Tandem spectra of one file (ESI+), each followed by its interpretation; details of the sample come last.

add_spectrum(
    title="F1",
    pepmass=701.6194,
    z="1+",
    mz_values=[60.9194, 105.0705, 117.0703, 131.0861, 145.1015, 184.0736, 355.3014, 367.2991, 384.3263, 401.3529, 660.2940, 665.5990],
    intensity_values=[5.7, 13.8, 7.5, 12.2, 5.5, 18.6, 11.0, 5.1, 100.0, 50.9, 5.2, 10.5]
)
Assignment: Ion formula probably C44H81N2O4+. Likely class: Fatty Acyls. (p = 0.67). RT = 5.0 min.
Peak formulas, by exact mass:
m/z 105.0705 C8H9+
m/z 117.0703 C9H9+
m/z 131.0861 C10H11+
m/z 145.1015 C11H13+
m/z 184.0736 C9H12O4+•
m/z 355.3014 C25H39O+
m/z 384.3263 C26H42NO+
m/z 401.3529 C26H45N2O+
m/z 665.5990 C44H77N2O2+ loss of 2 H2O
Candidates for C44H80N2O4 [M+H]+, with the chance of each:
CCCCCCC(O)CCCCCCCCCCC(=O)NCc1cccc(CNC(=O)CCCCCCCCCCC(O)CCCCCC)c1 42%
not listed 58%

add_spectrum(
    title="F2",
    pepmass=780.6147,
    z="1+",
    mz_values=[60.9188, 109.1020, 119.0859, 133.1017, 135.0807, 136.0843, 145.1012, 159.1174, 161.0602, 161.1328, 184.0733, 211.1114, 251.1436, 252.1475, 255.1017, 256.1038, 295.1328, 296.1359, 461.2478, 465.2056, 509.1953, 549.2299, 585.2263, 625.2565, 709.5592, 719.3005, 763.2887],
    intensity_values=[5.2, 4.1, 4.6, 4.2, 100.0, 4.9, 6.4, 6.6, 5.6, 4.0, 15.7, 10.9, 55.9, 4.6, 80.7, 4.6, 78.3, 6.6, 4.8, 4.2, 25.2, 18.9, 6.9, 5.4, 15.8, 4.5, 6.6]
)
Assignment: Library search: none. Formula: undetermined. By mass alone: 159.1174 C12H15+, 145.1012 C11H13+. The spectrum may be mixed. RT = 4.9 min

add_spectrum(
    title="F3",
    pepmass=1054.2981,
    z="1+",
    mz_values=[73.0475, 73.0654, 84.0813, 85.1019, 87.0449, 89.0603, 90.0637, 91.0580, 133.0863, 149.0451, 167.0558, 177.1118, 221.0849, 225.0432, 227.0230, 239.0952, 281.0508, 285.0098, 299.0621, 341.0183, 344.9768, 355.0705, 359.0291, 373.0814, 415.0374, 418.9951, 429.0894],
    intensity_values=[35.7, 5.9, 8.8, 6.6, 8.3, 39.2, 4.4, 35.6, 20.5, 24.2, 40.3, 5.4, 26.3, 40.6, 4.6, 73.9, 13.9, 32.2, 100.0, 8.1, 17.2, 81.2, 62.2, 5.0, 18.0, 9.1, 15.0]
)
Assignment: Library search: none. Formula: undetermined. By mass alone: 133.0863 C6H13O3+, 89.0603 C4H9O2+, 87.0449 C4H7O2+, 85.1019 C6H13+, 84.0813 C5H10N+, 73.0654 C4H9O+. Commonly read as 133.0863 (polyethylene glycol unit), 89.0603 (polyethylene glycol unit), though other structures fit. RT = 5.1 min

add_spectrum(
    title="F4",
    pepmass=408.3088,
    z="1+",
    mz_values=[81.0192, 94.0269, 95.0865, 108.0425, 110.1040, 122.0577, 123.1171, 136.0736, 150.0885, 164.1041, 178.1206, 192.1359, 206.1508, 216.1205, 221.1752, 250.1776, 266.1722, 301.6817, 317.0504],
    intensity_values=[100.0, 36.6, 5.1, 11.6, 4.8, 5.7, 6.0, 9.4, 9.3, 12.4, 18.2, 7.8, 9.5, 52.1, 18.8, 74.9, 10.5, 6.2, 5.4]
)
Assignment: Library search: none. Formula: undetermined. By mass alone: 123.1171 C9H15+, 95.0865 C7H11+. RT = 5.1 min

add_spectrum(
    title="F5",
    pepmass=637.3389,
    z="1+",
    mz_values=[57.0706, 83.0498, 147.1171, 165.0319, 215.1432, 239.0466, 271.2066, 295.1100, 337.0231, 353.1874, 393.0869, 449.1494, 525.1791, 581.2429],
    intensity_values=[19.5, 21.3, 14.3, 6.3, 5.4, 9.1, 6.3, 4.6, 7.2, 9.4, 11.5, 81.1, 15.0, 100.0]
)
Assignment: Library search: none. Formula: undetermined. By mass alone: 147.1171 C11H15+, 83.0498 C5H7O+, 57.0706 C4H9+. The spectrum may be mixed. RT = 4.8 min

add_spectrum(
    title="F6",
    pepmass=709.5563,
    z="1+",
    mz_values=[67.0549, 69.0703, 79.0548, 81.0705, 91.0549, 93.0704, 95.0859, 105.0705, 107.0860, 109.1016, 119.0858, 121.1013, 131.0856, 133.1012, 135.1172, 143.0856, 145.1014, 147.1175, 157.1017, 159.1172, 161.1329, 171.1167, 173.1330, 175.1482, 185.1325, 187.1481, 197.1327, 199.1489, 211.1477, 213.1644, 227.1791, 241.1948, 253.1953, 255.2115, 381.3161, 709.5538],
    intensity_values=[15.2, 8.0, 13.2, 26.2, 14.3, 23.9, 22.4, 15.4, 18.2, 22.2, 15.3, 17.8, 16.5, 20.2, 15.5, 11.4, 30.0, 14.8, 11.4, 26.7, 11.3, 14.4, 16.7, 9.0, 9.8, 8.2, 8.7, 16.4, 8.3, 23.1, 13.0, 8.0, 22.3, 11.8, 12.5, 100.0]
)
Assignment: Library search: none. Formula candidates: C49H73O3+ 0.61. If right, neutral C49H72O3, [M+H]+. Under C49H73O3+: main product ions: 381.3161 C27H41O+, 255.2115 C19H27+, 253.1953 C19H25+, 213.1644 C16H21+, 199.1489 C15H19+, 197.1327 C15H17+, 187.1481 C14H19+, 185.1325 C14H17+, 175.1482 C13H19+, 173.1330 C13H17+, 171.1167 C13H15+, 161.1329 C12H17+, 159.1172 C12H15+, 157.1017 C12H13+, 147.1175 C11H15+, 145.1014 C11H13+, 143.0856 C11H11+, 135.1172 C10H15+, 133.1012 C10H13+, 131.0856 C10H11+, 121.1013 C9H13+, 119.0858 C9H11+, 109.1016 C8H13+, 107.0860 C8H11+, 105.0705 C8H9+, 95.0859 C7H11+, 93.0704 C7H9+, 91.0549 C7H7+, 81.0705 C6H9+, 79.0548 C6H7+, 69.0703 C5H9+, 67.0549 C5H7+. RT = 4.8 min

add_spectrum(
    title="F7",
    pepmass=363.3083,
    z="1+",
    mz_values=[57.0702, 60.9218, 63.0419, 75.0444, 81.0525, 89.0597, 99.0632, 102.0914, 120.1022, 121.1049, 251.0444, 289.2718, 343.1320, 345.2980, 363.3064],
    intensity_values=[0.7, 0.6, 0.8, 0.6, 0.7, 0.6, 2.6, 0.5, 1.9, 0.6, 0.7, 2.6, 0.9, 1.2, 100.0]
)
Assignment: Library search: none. Formula: undetermined. Mass differences fit H2O to 345.2980. By mass alone: 120.1022 C5H14NO2+, 89.0597 C4H9O2+, 75.0444 C3H7O2+, 57.0702 C4H9+. Commonly read as 89.0597 (polyethylene glycol unit), though other structures fit. RT = 5.1 min

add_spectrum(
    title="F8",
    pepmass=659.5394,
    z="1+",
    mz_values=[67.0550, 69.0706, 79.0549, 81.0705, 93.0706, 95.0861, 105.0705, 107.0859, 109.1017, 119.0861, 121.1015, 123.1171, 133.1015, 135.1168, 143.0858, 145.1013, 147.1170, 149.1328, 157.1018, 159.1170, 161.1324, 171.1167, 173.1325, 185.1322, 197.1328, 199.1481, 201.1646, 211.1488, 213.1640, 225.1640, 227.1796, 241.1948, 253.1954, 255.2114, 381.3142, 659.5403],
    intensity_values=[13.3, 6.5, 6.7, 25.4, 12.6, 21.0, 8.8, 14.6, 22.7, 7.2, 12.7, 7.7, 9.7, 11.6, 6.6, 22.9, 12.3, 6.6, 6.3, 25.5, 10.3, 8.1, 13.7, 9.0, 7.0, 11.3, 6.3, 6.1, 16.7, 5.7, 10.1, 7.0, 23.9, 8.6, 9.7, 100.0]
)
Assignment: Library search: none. Formula: undetermined. By mass alone: 159.1170 C12H15+, 157.1018 C12H13+, 149.1328 C11H17+, 147.1170 C11H15+, 145.1013 C11H13+, 143.0858 C11H11+, 135.1168 C10H15+, 133.1015 C10H13+, 123.1171 C9H15+, 121.1015 C9H13+, 119.0861 C9H11+, 109.1017 C8H13+, 107.0859 C8H11+, 105.0705 C8H9+, 95.0861 C7H11+, 93.0706 C7H9+, 81.0705 C6H9+, 79.0549 C6H7+, 69.0706 C5H9+, 67.0550 C5H7+. RT = 4.7 min

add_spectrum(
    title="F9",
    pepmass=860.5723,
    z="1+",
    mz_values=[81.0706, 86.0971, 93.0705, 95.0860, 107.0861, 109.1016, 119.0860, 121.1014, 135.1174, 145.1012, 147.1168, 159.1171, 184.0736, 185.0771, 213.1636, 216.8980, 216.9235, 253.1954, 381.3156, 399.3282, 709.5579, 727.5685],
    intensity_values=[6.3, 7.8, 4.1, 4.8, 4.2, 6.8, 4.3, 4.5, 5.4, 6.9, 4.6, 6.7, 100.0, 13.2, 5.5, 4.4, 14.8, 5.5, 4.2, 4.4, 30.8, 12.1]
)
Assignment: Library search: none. Formula: undetermined. By mass alone: 159.1171 C12H15+, 145.1012 C11H13+, 135.1174 C10H15+, 109.1016 C8H13+, 86.0971 C5H12N+, 81.0706 C6H9+. RT = 4.9 min

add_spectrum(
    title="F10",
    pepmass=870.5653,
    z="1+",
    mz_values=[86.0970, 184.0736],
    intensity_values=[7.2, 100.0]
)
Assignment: Tentatively the lipid PC 42:10;O (C50H80NO9P, [M+H]+). (p = 0.60). RT = 5.1 min.
Peak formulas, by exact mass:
m/z 86.0970 C5H12N+
m/z 184.0736 C5H15NO4P+

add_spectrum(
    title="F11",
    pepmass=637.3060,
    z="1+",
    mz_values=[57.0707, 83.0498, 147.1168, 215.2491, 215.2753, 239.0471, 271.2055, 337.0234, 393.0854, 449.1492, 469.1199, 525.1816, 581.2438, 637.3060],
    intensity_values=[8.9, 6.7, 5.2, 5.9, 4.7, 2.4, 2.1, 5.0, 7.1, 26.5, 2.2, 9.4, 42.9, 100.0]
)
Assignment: Ion formula probably C33H51O8P2+. (p = 0.61). RT = 5.0 min.
Peak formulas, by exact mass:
m/z 57.0707 C4H9+
m/z 83.0498 C5H7O+
m/z 147.1168 C11H15+
m/z 239.0471 C11H12O4P+
m/z 449.1492 C19H31O8P2+
m/z 469.1199 C21H27O8P2+
m/z 525.1816 C25H35O8P2+
m/z 581.2438 C29H43O8P2+ loss of C4H8
m/z 637.3060 precursor
Candidates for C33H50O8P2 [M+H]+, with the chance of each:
CC(C)(C)c1ccc(OP2(=O)OCC3(CO2)COP(=O)(Oc2ccc(C(C)(C)C)cc2C(C)(C)C)OC3)c(C(C)(C)C)c1 41%
not listed 59%

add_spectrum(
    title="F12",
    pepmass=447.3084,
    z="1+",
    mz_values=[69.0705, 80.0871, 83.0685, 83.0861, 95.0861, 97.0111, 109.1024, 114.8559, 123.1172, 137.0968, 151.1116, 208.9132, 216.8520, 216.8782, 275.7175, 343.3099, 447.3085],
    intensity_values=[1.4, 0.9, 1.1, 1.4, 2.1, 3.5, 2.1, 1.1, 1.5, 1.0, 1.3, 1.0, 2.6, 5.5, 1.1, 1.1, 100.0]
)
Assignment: Composition C25H44NaO5+; not identified further. Another ion of the same compound would help confirm this. RT = 4.9 min

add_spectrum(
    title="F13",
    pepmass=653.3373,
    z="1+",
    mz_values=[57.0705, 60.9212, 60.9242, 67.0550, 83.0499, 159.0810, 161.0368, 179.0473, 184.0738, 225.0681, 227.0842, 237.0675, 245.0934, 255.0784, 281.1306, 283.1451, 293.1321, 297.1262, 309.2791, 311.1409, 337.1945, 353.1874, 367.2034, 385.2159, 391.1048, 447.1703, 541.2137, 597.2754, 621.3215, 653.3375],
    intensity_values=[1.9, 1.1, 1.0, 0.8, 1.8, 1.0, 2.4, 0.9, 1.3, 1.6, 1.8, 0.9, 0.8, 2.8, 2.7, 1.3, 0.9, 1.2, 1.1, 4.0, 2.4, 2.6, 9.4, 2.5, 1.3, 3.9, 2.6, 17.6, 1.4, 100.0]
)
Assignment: Ion formula probably C34H55O8P2+. (p = 0.54). RT = 4.9 min.
Peak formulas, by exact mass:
m/z 57.0705 C4H9+
m/z 67.0550 C5H7+
m/z 83.0499 C5H7O+
m/z 159.0810 C11H11O+
m/z 161.0368 C6H10O3P+
m/z 179.0473 C6H12O4P+
m/z 225.0681 C11H14O3P+
m/z 227.0842 C11H16O3P+
m/z 255.0784 C12H16O4P+
m/z 281.1306 C15H22O3P+
m/z 293.1321 C16H22O3P+
m/z 297.1262 C15H22O4P+
m/z 309.2791 C20H37O2+
m/z 311.1409 C16H24O4P+
m/z 337.1945 C19H30O3P+
m/z 367.2034 C20H32O4P+
m/z 385.2159 C20H34O5P+
m/z 447.1703 C20H33O7P2+
m/z 541.2137 C26H39O8P2+
m/z 597.2754 C30H47O8P2+ loss of C4H8
m/z 653.3375 precursor

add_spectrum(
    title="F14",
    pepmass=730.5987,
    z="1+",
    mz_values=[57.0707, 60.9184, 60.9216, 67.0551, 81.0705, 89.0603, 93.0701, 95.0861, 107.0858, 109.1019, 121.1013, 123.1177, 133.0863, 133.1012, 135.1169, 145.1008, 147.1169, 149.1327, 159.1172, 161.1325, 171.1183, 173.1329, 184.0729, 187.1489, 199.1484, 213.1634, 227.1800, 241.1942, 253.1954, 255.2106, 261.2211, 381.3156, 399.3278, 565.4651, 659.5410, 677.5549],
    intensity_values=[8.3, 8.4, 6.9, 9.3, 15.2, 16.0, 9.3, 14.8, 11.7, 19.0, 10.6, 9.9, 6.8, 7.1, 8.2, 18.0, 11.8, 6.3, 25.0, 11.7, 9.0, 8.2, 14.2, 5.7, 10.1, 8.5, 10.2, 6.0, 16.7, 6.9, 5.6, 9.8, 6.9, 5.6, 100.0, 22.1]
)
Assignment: Ion formula probably C45H80NO6+. RT = 4.8 min.
Peak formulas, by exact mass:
m/z 57.0707 C4H9+
m/z 67.0551 C5H7+
m/z 81.0705 C6H9+
m/z 93.0701 C7H9+
m/z 95.0861 C7H11+
m/z 107.0858 C8H11+
m/z 109.1019 C8H13+
m/z 121.1013 C9H13+
m/z 123.1177 C9H15+
m/z 133.1012 C10H13+
m/z 135.1169 C10H15+
m/z 147.1169 C11H15+
m/z 149.1327 C11H17+
m/z 159.1172 C12H15+
m/z 161.1325 C12H17+
m/z 171.1183 C13H15+
m/z 173.1329 C13H17+
m/z 184.0729 C9H12O4+•
m/z 187.1489 C14H19+
m/z 199.1484 C15H19+
m/z 227.1800 C17H23+
m/z 253.1954 C19H25+
m/z 381.3156 C27H41O+
m/z 399.3278 C27H43O2+
m/z 659.5410 C45H71O3+ loss of H9NO3
m/z 677.5549 C45H73O4+ loss of 2 H2O + NH3

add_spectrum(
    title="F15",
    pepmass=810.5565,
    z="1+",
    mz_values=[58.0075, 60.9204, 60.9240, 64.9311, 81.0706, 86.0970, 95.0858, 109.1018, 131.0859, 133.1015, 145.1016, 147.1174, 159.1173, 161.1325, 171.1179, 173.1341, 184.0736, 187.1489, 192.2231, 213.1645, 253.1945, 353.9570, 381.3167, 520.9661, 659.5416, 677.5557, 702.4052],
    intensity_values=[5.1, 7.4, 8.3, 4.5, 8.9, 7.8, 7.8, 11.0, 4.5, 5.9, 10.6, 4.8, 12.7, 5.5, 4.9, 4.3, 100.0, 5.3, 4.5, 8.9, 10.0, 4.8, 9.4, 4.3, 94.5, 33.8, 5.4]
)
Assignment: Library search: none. Formula: undetermined. By mass alone: 159.1173 C12H15+, 145.1016 C11H13+, 133.1015 C10H13+, 109.1018 C8H13+, 95.0858 C7H11+, 86.0970 C5H12N+, 81.0706 C6H9+. RT = 4.8 min

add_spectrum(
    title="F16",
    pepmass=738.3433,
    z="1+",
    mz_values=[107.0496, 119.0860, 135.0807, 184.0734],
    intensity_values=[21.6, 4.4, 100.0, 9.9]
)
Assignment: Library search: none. Formula candidates: C47H48NO7+ 0.49. By mass alone: 107.0496 C7H7O+. RT = 5.0 min

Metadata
Sample origin: Danio rerio
Mass spectrometer: Thermo Q Exactive HF-X Orbitrap
Preparation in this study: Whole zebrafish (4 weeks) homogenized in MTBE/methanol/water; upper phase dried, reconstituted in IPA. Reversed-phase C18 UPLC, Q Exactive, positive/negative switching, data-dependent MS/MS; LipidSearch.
Genotype: wild type
Method: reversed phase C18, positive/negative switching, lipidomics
Time: 4 weeks
Material: muscle
Sample: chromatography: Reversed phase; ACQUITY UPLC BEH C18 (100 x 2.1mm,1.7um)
Data set: Lipidomics of Tango2 Deficient and Wildtype Zebrafish Muscle Tissue
